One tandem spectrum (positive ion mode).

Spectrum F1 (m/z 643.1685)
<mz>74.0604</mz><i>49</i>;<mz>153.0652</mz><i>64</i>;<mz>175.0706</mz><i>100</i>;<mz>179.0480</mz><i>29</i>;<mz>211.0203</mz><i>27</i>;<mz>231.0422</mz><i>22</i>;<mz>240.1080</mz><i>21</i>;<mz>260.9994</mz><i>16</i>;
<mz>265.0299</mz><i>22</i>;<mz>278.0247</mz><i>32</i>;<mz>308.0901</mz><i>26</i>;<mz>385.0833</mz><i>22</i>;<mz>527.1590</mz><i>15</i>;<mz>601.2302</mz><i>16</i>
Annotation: By mass alone: 74.0604 C3H8NO+. Observed at 3.1 min.

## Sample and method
Sample origin: Nostoc punctiforme
MS platform: Q Exactive
Study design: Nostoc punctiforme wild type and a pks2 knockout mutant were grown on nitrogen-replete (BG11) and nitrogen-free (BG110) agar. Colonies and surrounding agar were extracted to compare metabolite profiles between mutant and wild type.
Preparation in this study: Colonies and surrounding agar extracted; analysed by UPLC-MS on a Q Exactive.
Sample metadata: genotype: wild type; strain: ATCC 29133 (PCC 73102); extract: colony and surrounding agar
Dataset: Nostoc punctiforme ATCC 29133
